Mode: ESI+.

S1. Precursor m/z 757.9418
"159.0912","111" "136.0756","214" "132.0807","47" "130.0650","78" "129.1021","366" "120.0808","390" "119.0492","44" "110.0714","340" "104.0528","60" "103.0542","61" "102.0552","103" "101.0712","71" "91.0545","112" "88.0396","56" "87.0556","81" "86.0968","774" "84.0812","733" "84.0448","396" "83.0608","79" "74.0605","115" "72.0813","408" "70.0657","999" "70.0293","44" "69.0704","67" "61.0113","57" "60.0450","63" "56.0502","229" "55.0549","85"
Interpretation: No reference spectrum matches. Formula: undetermined. Small ions: 130.0650 C9H8N+, 120.0808 C8H10N+, 110.0714 C5H8N3+, 103.0542 C8H7+, 102.0552 C4H8NO2+, 101.0712 C4H9N2O+, 91.0545 C7H7+, 88.0396 C3H6NO2+, 87.0556 C3H7N2O+, 86.0968 C5H12N+, 84.0812 C5H10N+, 84.0448 C4H6NO+, 83.0608 C4H7N2+, 74.0605 C3H8NO+, 72.0813 C4H10N+, 70.0657 C4H8N+, 69.0704 C5H9+, 60.0450 C2H6NO+, 56.0502 C3H6N+, 55.0549 C4H7+. Possible markers: 120.0808 (phenylalanine immonium), 110.0714 (histidine immonium), 86.0968 (leucine or isoleucine immonium). Eluted at 2.6 min.

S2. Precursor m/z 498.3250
"463.2663","227" "462.2632","849" "444.2922","255"(C27H42NO2S+) "380.2933","189"(C23H40O4+•) "338.2549","160" "337.2517","656" "319.2410","295" "227.1428","193"(C16H19O+) "213.1633","143"(C16H21+) "209.1321","289"(C16H17+) "199.1479","198"(C15H19+) "185.1323","140"(C14H17+) "159.1167","226"(C12H15+) "157.1009","206"(C12H13+) "145.1010","175"(C11H13+) "143.0854","139"(C11H11+) "133.1011","148"(C10H13+) "131.0855","137"(C10H11+) "126.0219","999"(C2H8NO3S+) "119.0856","222"(C9H11+) "108.0479","340"(C3H10NOS+) "107.0857","195"(C8H11+) "105.0700","233"(C8H9+) "98.0603","139"(C5H8NO+) "95.0858","174"(C7H11+) "93.0702","174"(C7H9+) "91.0545","135"(C7H7+) "81.0703","210"(C6H9+)
Interpretation: Likely CC(CCC(=O)NCCS(C)=O)C1CCC2C3C(O)CC4CC(O)CCC4(C)C3CC(O)C12C (C27H47NO5S, [M+H]+). Likely class: Steroids and steroid derivatives. Eluted at 2.6 min.
Possible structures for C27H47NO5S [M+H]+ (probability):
CC(CCC(=O)NCCS(C)=O)C1CCC2C3C(O)CC4CC(O)CCC4(C)C3CC(O)C12C, p=0.71
something else, p=0.29

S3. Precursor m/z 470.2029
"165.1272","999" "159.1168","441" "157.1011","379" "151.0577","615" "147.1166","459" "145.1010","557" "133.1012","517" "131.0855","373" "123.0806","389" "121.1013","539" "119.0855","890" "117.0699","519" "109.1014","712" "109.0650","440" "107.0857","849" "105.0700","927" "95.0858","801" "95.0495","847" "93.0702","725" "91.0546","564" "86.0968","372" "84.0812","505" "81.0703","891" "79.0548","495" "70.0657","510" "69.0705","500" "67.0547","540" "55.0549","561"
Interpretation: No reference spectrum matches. Ranked ion formulas (unconfirmed): C22H32NO10+ (score 0.28, explains 95%); C23H36NO5S2+ (score 0.10, explains 100%). Small ions: 159.1168 C12H15+, 157.1011 C12H13+, 147.1166 C11H15+, 145.1010 C11H13+, 133.1012 C10H13+, 131.0855 C10H11+, 123.0806 C8H11O+, 121.1013 C9H13+, 119.0855 C9H11+, 117.0699 C9H9+, 109.1014 C8H13+, 109.0650 C7H9O+, 107.0857 C8H11+, 105.0700 C8H9+, 95.0858 C7H11+, 95.0495 C6H7O+, 93.0702 C7H9+, 91.0546 C7H7+, 86.0968 C5H12N+, 84.0812 C5H10N+, 81.0703 C6H9+, 79.0548 C6H7+, 70.0657 C4H8N+, 69.0705 C5H9+, 67.0547 C5H7+, 55.0549 C4H7+. Possible markers: 91.0546 (benzyl or tropylium), 86.0968 (leucine or isoleucine immonium), 84.0812 (lysine or pipecolate immonium). Eluted at 2.6 min.

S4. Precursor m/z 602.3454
"602.3442","140"(C30H53NO9P+ (precursor)) "308.0901","37" "185.0766","77" "184.0732","999"(C5H15NO4P+) "179.0482","122" "162.0217","64" "124.9998","306"(C2H6O4P+) "116.0165","42" "105.1105","49" "104.1072","716"(C5H14NO+) "98.9844","48"(H4O4P+) "95.0859","35" "93.0702","33" "91.0546","31" "87.1000","37" "86.0968","513"(C5H12N+) "84.0812","58"(C5H10N+) "84.0448","45"(C4H6NO+) "81.0703","39" "76.0220","125" "72.0813","33" "71.0734","60" "70.0657","75"(C4H8N+) "67.0548","41"(C5H7+) "60.0814","145"(C3H10N+) "55.0550","33"
Interpretation: Probably PC 22:4;O, C30H52NO9P, as [M+H]+. Eluted at 2.6 min.

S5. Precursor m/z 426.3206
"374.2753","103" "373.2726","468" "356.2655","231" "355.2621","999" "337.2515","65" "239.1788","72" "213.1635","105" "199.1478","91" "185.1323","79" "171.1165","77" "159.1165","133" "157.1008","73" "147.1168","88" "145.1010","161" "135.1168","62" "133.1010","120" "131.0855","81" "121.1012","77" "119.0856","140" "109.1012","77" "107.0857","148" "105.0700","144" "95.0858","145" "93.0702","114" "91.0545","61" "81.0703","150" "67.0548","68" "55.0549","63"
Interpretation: Composition C24H44NO5+; not identified further. Eluted at 2.7 min.

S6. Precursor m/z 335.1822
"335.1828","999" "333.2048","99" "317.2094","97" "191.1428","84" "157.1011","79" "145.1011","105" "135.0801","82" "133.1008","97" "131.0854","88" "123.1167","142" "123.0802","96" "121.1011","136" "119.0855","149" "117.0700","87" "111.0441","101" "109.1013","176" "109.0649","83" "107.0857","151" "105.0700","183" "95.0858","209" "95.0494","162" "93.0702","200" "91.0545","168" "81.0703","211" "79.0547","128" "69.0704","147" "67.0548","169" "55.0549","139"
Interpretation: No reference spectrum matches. Ranked ion formulas (unconfirmed): C17H28NaO5+ (score 0.10, explains 92%). Small ions: 157.1011 C12H13+, 145.1011 C11H13+, 133.1008 C10H13+, 131.0854 C10H11+, 123.1167 C9H15+, 121.1011 C9H13+, 119.0855 C9H11+, 117.0700 C9H9+, 111.0441 C6H7O2+, 109.1013 C8H13+, 109.0649 C7H9O+, 107.0857 C8H11+, 105.0700 C8H9+, 95.0858 C7H11+, 95.0494 C6H7O+, 93.0702 C7H9+, 91.0545 C7H7+, 81.0703 C6H9+, 79.0547 C6H7+, 69.0704 C5H9+, 67.0548 C5H7+, 55.0549 C4H7+. Possible markers: 91.0545 (benzyl or tropylium). Eluted at 2.7 min.

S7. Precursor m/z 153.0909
"153.0907","314"(C9H13O2+ (precursor)) "136.0757","74" "135.0805","74"(C9H11O+) "128.0453","118" "126.0914","74" "125.0962","88"(C8H13O+) "113.0346","311" "111.0804","88"(C7H11O+) "111.0442","999"(C6H7O2+) "110.0603","78" "110.0350","681" "109.1013","290"(C8H13+) "109.0649","267"(C7H9O+) "108.0809","84" "107.0857","198"(C8H11+) "95.0858","141"(C7H11+) "95.0495","100"(C6H7O+) "93.0701","141"(C7H9+) "91.0545","92"(C7H7+) "88.0046","83" "83.0495","162"(C5H7O+) "81.0703","157"(C6H9+) "79.0546","120"(C6H7+) "69.0704","91"(C5H9+) "67.0548","169"(C5H7+) "57.0342","89"(C3H5O+) "56.0501","87" "55.0549","231"(C4H7+)
Interpretation: Likely formula C9H12O2 ([M+H]+, ion C9H13O2+). Eluted at 2.8 min.

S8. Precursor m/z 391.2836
"373.2725","267" "356.2655","275" "355.2622","999" "353.2473","109" "337.2514","114" "213.1635","140"(C16H21+) "199.1477","93"(C15H19+) "161.1327","111"(C12H17+) "159.1167","275"(C12H15+) "157.1010","137"(C12H13+) "149.0231","494"(C8H5O3+) "147.1169","155"(C11H15+) "145.1010","213"(C11H13+) "135.1167","93"(C10H15+) "133.1010","257"(C10H13+) "131.0855","142"(C10H11+) "121.1012","140"(C9H13+) "119.0857","259"(C9H11+) "109.1012","115"(C8H13+) "107.0856","260"(C8H11+) "105.0700","338"(C8H9+) "95.0858","266"(C7H11+) "93.0702","247"(C7H9+) "91.0545","166"(C7H7+) "81.0703","271"(C6H9+) "79.0546","183"(C6H7+) "67.0547","165"(C5H7+) "55.0550","104"(C4H7+)
Interpretation: Composition C24H39O4+; not identified further. Likely class: Steroids and steroid derivatives. Eluted at 2.8 min.

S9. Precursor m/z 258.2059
"227.1829","115" "226.1797","999"(C13H24NO2+) "180.1744","130"(C12H22N+) "173.1322","111"(C13H17+) "163.1479","141"(C12H19+) "159.1165","130"(C12H15+) "145.1010","130"(C11H13+) "133.1012","91"(C10H13+) "131.0854","135"(C10H11+) "124.9997","149" "121.1011","127"(C9H13+) "119.0857","96"(C9H11+) "109.0649","101"(C7H9O+) "107.0857","205"(C8H11+) "105.0700","115"(C8H9+) "104.1072","585"(C5H14NO+) "97.1013","110"(C7H13+) "95.0858","227"(C7H11+) "93.0702","151"(C7H9+) "91.0545","102"(C7H7+) "86.0968","120"(C5H12N+) "83.0859","190"(C6H11+) "81.0703","260"(C6H9+) "79.0547","105"(C6H7+) "69.0704","198"(C5H9+) "67.0548","142"(C5H7+) "57.0706","106"(C4H9+) "55.0549","178"(C4H7+)
Interpretation: Likely formula C14H27NO3 ([M+H]+, ion C14H28NO3+). Eluted at 2.8 min.
Possible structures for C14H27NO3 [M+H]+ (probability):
14-amino-14-oxotetradecanoic acid, NC(=O)CCCCCCCCCCCCC(=O)O (in silico), p=0.11
something else, p=0.89

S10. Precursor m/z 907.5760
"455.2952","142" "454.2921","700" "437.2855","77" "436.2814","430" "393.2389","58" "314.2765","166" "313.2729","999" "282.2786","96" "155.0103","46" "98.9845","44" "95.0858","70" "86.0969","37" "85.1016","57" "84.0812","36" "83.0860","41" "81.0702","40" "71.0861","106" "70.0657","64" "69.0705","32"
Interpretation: Composition C42H89N2O14P2+; not identified further. Eluted at 2.9 min.

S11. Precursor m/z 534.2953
"534.2936","159"(C24H50KNO7P+ (precursor)) "476.2258","43" "475.2215","209"(C21H41KO7P+) "184.0731","156" "124.9998","38" "105.1105","42" "104.1072","999"(C5H14NO+) "86.0968","252"(C5H12N+) "71.0735","41" "60.0814","47"(C3H10N+)
Interpretation: Probably LPC 16:0, C24H50NO7P, as [M+K]+. Eluted at 2.9 min.

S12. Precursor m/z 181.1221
"181.1220","999"(C11H17O2+ (precursor)) "163.1116","204"(C11H15O+) "162.0911","88" "154.0864","69" "145.1011","129"(C11H13+) "136.0755","104" "135.1167","285"(C10H15+) "135.0806","87"(C9H11O+) "125.0597","229"(C7H9O2+) "123.0441","52"(C7H7O2+) "121.1012","127"(C9H13+) "121.0648","50"(C8H9O+) "116.9721","74" "111.0442","392"(C6H7O2+) "108.0447","60" "107.0857","270"(C8H11+) "97.0651","53"(C6H9O+) "95.0858","169"(C7H11+) "95.0494","53"(C6H7O+) "93.0702","173"(C7H9+) "91.0545","80"(C7H7+) "83.0496","56"(C5H7O+) "81.0704","128"(C6H9+) "79.0547","91"(C6H7+) "69.0704","54"(C5H9+) "67.0549","85"(C5H7+) "57.0706","68"(C4H9+) "55.0549","138"(C4H7+)
Interpretation: Likely formula C11H16O2 ([M+H]+, ion C11H17O2+). Eluted at 3.0 min.

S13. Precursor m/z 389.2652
"389.2675","924"(C22H38NaO4+ (precursor)) "387.2897","114" "370.2822","120" "369.2780","257" "197.0805","71"(C10H13O4+) "167.0336","99" "159.1169","104"(C12H15+) "157.1006","79"(C12H13+) "149.0232","999" "147.1166","88"(C11H15+) "145.1010","119"(C11H13+) "133.1011","97"(C10H13+) "131.0852","121"(C10H11+) "121.1014","89"(C9H13+) "119.0856","145"(C9H11+) "109.1012","102"(C8H13+) "107.0857","148"(C8H11+) "105.0702","208"(C8H9+) "95.0858","196"(C7H11+) "93.0702","197"(C7H9+) "91.0547","177"(C7H7+) "81.0703","208"(C6H9+) "79.0547","133"(C6H7+) "71.0861","152"(C5H11+) "69.0704","97"(C5H9+) "67.0548","201"(C5H7+) "57.0706","158"(C4H9+) "55.0549","113"(C4H7+)
Interpretation: Tentative composition C22H38NaO4+. Eluted at 3.0 min.

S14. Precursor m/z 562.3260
"562.3251","162"(C26H54KNO7P+ (precursor)) "504.2559","58" "503.2529","213"(C23H45KO7P+) "105.1105","47" "104.1072","999"(C5H14NO+) "86.0968","227"(C5H12N+) "71.0735","32" "60.0814","46"(C3H10N+)
Interpretation: Probably LPC 18:0, C26H54NO7P, as [M+K]+. Eluted at 3.1 min.

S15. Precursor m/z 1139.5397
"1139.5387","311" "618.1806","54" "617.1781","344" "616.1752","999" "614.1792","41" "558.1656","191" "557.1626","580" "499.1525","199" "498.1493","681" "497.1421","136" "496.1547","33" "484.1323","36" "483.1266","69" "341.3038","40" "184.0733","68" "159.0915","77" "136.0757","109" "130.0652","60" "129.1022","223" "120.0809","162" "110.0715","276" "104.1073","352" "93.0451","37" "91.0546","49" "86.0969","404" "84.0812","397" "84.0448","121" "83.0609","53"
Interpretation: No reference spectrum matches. Formula: undetermined. Small ions: 159.0915 C10H11N2+, 130.0652 C9H8N+, 120.0809 C8H10N+, 110.0715 C5H8N3+, 104.1073 C5H14NO+, 86.0969 C5H12N+, 84.0812 C5H10N+, 84.0448 C4H6NO+, 83.0609 C4H7N2+. Possible markers: 120.0809 (phenylalanine immonium), 110.0715 (histidine immonium), 104.1073 (choline). Eluted at 3.1 min.

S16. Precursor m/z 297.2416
"279.2313","825"(C18H31O2+) "278.2192","223" "271.9825","253" "261.2216","181"(C18H29O+) "183.1377","325"(C11H19O2+) "147.1167","268"(C11H15+) "145.1010","190"(C11H13+) "135.1167","229"(C10H15+) "133.1010","151"(C10H13+) "123.1169","185"(C9H15+) "121.1013","270"(C9H13+) "119.0854","156"(C9H11+) "109.1014","495"(C8H13+) "107.0857","298"(C8H11+) "105.0701","217"(C8H9+) "99.0808","271"(C6H11O+) "97.1014","323"(C7H13+) "95.0859","916"(C7H11+) "93.0703","406"(C7H9+) "91.0546","267"(C7H7+) "83.0860","464"(C6H11+) "81.0704","999"(C6H9+) "79.0547","317"(C6H7+) "71.0861","634"(C5H11+) "69.0705","651"(C5H9+) "67.0548","807"(C5H7+) "57.0706","444"(C4H9+) "55.0550","500"(C4H7+)
Interpretation: Tentatively the lipid FA 18:1;O2 (C18H34O4, [M+H-H2O]+). Eluted at 3.1 min.

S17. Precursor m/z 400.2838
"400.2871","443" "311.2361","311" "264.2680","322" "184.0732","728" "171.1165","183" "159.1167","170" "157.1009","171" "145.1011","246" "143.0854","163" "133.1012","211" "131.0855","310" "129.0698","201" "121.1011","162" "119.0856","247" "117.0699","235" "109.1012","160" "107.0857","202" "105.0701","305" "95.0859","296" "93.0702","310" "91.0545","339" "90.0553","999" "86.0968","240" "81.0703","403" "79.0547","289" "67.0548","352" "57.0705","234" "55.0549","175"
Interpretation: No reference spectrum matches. Formula: undetermined. Small ions: 171.1165 C13H15+, 159.1167 C12H15+, 157.1009 C12H13+, 145.1011 C11H13+, 143.0854 C11H11+, 133.1012 C10H13+, 131.0855 C10H11+, 129.0698 C10H9+, 121.1011 C9H13+, 119.0856 C9H11+, 117.0699 C9H9+, 109.1012 C8H13+, 107.0857 C8H11+, 105.0701 C8H9+, 95.0859 C7H11+, 93.0702 C7H9+, 91.0545 C7H7+, 90.0553 C3H8NO2+, 86.0968 C5H12N+, 81.0703 C6H9+, 79.0547 C6H7+, 67.0548 C5H7+, 57.0705 C4H9+, 55.0549 C4H7+. Possible markers: 91.0545 (benzyl or tropylium). Eluted at 3.1 min.

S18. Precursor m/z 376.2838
"376.2841","310"(C23H38NO3+ (precursor)) "287.2362","347" "269.2256","202" "203.1790","174"(C15H23+) "185.1324","122"(C14H17+) "171.1166","126"(C13H15+) "147.1167","152"(C11H15+) "145.1011","145"(C11H13+) "143.0854","122"(C11H11+) "135.1167","121"(C10H15+) "133.1010","245"(C10H13+) "131.0854","206"(C10H11+) "121.1012","228"(C9H13+) "119.0856","358"(C9H11+) "117.0699","144"(C9H9+) "109.1014","123"(C8H13+) "107.0856","209"(C8H11+) "105.0701","357"(C8H9+) "95.0858","312"(C7H11+) "93.0702","370"(C7H9+) "91.0544","422"(C7H7+) "90.0553","999"(C3H8NO2+) "81.0703","373"(C6H9+) "79.0547","290"(C6H7+) "72.0813","149"(C4H10N+) "69.0705","141"(C5H9+) "67.0548","352"(C5H7+) "55.0549","130"(C4H7+)
Interpretation: Tentatively the lipid FA 20:4 amide of alanine (C23H37NO3, [M+H]+). Eluted at 3.1 min.

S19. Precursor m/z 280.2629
"280.2628","634"(C18H34NO+ (precursor)) "264.2404","109" "263.2363","576"(C18H31O+) "245.2259","390"(C18H29+) "149.0232","562" "147.1166","148"(C11H15+) "135.1166","135"(C10H15+) "133.1013","185"(C10H13+) "123.1169","236"(C9H15+) "121.1012","183"(C9H13+) "119.0856","165"(C9H11+) "114.0916","129"(C6H12NO+) "109.1014","477"(C8H13+) "107.0857","214"(C8H11+) "105.0701","128"(C8H9+) "100.0758","115"(C5H10NO+) "97.1015","281"(C7H13+) "95.0858","877"(C7H11+) "93.0702","243"(C7H9+) "91.0547","165"(C7H7+) "83.0860","472"(C6H11+) "81.0703","999"(C6H9+) "79.0547","169"(C6H7+) "71.0860","160"(C5H11+) "69.0705","684"(C5H9+) "67.0548","701"(C5H7+) "57.0706","306"(C4H9+) "55.0549","491"(C4H7+)
Interpretation: Tentatively the lipid FA 18:2 amide (C18H33NO, [M+H]+). Eluted at 3.2 min.

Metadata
Organism: Mus musculus
MS platform: Q Exactive Plus
Study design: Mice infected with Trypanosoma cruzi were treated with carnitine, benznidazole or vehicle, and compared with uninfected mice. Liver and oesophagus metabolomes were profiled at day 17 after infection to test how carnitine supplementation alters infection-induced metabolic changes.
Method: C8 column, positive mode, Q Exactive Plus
Material: liver
Strain: C3H/HeJ
Treatment: infected, vehicle (water)
Health: acute Chagas disease
Time: 17 days after infection
Dataset: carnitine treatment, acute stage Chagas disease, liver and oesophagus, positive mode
